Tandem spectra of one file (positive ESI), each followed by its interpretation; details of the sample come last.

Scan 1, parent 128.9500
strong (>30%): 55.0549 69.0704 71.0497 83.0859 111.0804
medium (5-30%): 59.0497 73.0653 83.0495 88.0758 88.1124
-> Unassigned. Elutes at 3.2 min.

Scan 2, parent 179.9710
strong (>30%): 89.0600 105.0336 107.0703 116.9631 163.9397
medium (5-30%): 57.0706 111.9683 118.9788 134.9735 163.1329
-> Unknown. Elutes at 6.7 min.

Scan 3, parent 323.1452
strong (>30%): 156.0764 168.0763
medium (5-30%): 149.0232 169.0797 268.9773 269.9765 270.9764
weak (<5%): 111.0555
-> Unknown. Elutes at 7.6 min.

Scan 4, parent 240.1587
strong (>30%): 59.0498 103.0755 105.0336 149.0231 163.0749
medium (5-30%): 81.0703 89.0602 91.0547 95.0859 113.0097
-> Ion formula probably C13H22NO3+. Estimated probability 0.90. Elutes at 7.8 min.
Assigned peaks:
- 59.0498 C3H7O+ (C10H15NO2 lost)
- 81.0703 C6H9+ (C7H13NO3 lost)
- 91.0547 C7H7+ (C6H15NO3 lost)
- 95.0859 C7H11+ (C6H11NO3 lost)
- 103.0755 C5H11O2+ (C8H11NO lost)
- 105.0336 C7H5O+ (C6H17NO2 lost)
- 163.0749 C10H11O2+ (C3H11NO lost)

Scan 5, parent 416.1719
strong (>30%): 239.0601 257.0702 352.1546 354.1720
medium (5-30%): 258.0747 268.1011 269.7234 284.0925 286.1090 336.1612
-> Mass differences fit CH2O2 + H2O to 352.1546. Ranked ion formulas (unconfirmed): C19H30NO7S+ 0.30. Elutes at 7.8 min.

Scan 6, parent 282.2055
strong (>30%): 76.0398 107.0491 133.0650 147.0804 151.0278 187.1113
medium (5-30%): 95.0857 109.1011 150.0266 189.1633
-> C16H28NO3+; most likely C16H27NO3 as [M+H]+. No structure assigned. Estimated probability 0.70. Elutes at 7.8 min.
Assigned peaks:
- 76.0398 C2H6NO2+
- 95.0857 C7H11+ (C9H17NO3 lost)
- 107.0491 C7H7O+ (C9H21NO2 lost)
- 109.1011 C8H13+ (C8H15NO3 lost)
- 133.0650 C9H9O+ (C7H19NO2 lost)
- 147.0804 C10H11O+ (C6H17NO2 lost)
- 187.1113 C13H15O+ (C3H13NO2 lost)
- 189.1633 C14H21+ (C2H7NO3 lost)

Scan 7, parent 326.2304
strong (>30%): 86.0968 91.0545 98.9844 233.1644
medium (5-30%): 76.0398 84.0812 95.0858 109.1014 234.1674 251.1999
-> Ion formula probably C18H32NO4+. A better scan would help confirm this. Estimated probability 0.76. Elutes at 7.9 min.
Assigned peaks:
- 76.0398 C2H6NO2+
- 84.0812 C5H10N+
- 86.0968 C5H12N+
- 91.0545 C7H7+
- 95.0858 C7H11+
- 109.1014 C8H13+
- 251.1999 C16H27O2+ (C2H5NO2 lost)

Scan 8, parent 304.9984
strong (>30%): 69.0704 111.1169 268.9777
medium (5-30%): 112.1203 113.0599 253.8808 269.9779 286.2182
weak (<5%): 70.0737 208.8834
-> Mass differences fit 2 H2O to 268.9777. Fragments with one fitting formula: 69.0704 C5H9+. Elutes at 7.9 min.

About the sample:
Listed for the study as a whole: Bacteria, Fungi
Mass spectrometer: Q Exactive Plus
Preparation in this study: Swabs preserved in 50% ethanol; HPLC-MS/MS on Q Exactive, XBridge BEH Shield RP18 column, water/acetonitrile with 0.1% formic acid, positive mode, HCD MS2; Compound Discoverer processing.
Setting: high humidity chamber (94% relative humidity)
Material: building material coupon swab
Study: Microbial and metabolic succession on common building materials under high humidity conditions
